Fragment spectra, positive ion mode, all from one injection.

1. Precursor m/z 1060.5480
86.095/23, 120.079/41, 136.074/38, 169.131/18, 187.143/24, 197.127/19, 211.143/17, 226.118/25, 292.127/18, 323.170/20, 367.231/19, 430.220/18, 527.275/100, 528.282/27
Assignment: Low-mass fragments fit 86.095 C5H12N+. Often a marker: 86.095 (leucine or isoleucine immonium); isomers are possible. Formula: undetermined. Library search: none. RT = 4.7 min

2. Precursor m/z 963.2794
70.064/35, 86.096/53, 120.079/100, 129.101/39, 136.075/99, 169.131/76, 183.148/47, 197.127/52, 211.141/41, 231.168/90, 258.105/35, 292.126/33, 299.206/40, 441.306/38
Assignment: Low-mass fragments fit 86.096 C5H12N+, 70.064 C4H8N+. Often a marker: 86.096 (leucine or isoleucine immonium), 70.064 (proline immonium); isomers are possible. Formula: undetermined. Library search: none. RT = 4.8 min

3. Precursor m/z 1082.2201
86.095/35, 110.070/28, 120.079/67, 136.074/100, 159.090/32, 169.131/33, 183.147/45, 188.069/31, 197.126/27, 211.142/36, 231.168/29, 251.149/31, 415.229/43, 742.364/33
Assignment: Low-mass fragments fit 86.095 C5H12N+. Often a marker: 86.095 (leucine or isoleucine immonium); isomers are possible. Formula: undetermined. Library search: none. RT = 4.8 min

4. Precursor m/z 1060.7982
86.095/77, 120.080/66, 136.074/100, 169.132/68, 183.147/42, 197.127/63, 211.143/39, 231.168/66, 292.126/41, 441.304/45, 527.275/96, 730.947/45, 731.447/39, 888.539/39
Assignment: Low-mass fragments fit 86.095 C5H12N+. Often a marker: 86.095 (leucine or isoleucine immonium); isomers are possible. Formula: undetermined. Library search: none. RT = 4.7 min

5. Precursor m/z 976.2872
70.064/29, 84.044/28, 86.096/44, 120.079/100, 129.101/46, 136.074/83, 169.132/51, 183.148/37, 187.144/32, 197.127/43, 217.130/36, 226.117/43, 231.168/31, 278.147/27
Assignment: Low-mass fragments fit 86.096 C5H12N+, 70.064 C4H8N+. Often a marker: 86.096 (leucine or isoleucine immonium), 70.064 (proline immonium); isomers are possible. Formula: undetermined. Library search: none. RT = 4.8 min

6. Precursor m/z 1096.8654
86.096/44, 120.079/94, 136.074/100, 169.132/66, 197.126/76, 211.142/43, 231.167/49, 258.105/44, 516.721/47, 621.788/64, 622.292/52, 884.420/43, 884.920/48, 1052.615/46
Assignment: Low-mass fragments fit 86.096 C5H12N+. Often a marker: 86.096 (leucine or isoleucine immonium); isomers are possible. Formula: undetermined. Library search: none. RT = 4.8 min

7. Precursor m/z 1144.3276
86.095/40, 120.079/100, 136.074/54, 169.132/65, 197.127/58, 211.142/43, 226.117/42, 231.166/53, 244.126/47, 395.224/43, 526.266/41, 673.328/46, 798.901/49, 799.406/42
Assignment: Low-mass fragments fit 86.095 C5H12N+. Often a marker: 86.095 (leucine or isoleucine immonium); isomers are possible. Formula: undetermined. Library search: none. RT = 4.8 min

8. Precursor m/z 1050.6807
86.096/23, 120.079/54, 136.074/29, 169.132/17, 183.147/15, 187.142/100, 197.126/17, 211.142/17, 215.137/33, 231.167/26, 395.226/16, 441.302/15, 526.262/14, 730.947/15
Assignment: Low-mass fragments fit 86.096 C5H12N+. Often a marker: 86.096 (leucine or isoleucine immonium); isomers are possible. Formula: undetermined. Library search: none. RT = 4.9 min

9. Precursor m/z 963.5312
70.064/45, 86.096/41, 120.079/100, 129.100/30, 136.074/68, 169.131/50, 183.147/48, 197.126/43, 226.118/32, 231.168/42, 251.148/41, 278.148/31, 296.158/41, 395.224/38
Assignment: Low-mass fragments fit 86.096 C5H12N+, 70.064 C4H8N+. Often a marker: 86.096 (leucine or isoleucine immonium), 70.064 (proline immonium); isomers are possible. Formula: undetermined. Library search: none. RT = 4.8 min

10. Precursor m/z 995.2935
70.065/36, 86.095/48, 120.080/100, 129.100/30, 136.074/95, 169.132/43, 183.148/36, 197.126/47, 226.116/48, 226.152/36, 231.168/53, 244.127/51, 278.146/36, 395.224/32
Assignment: Low-mass fragments fit 86.095 C5H12N+, 70.065 C4H8N+. Often a marker: 86.095 (leucine or isoleucine immonium), 70.065 (proline immonium); isomers are possible. Formula: undetermined. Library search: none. RT = 4.8 min

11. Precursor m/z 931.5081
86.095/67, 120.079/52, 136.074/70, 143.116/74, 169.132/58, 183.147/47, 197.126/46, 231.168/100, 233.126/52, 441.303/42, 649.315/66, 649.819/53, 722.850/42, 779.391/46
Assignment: Low-mass fragments fit 86.095 C5H12N+. Often a marker: 86.095 (leucine or isoleucine immonium); isomers are possible. Formula: undetermined. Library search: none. RT = 4.9 min

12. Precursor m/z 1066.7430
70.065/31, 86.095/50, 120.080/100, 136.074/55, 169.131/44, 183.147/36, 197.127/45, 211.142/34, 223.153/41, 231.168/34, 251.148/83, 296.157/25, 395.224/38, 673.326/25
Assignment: Low-mass fragments fit 86.095 C5H12N+, 70.065 C4H8N+. Often a marker: 86.095 (leucine or isoleucine immonium), 70.065 (proline immonium); isomers are possible. Formula: undetermined. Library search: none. RT = 4.8 min

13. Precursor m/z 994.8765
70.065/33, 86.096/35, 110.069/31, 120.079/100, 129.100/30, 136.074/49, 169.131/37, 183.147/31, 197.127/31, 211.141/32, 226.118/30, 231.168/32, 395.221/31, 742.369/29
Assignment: Tentative composition C64H116NO6+. RT = 4.8 min

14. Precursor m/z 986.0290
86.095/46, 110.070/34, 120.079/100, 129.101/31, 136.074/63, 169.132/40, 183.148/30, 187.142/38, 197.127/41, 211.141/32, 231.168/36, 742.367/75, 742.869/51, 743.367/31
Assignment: Low-mass fragments fit 86.095 C5H12N+. Often a marker: 86.095 (leucine or isoleucine immonium); isomers are possible. Formula: undetermined. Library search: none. RT = 4.9 min

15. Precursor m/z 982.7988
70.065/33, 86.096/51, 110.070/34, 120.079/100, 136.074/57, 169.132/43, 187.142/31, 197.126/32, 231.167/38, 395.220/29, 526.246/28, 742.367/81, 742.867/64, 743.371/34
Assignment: Low-mass fragments fit 86.096 C5H12N+, 70.065 C4H8N+. Often a marker: 86.096 (leucine or isoleucine immonium), 70.065 (proline immonium); isomers are possible. Formula: undetermined. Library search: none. RT = 4.9 min

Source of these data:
Source given for the study: food metagenome
MS platform: maXis
Preparation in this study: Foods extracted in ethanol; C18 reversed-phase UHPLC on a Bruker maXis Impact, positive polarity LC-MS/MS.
This injection: material: food; method: C18 RP-UHPLC, positive mode, maXis Impact; extract: ethanol; dose: 1x dilution
Dataset: FOOD Project - Plate 1
MassIVE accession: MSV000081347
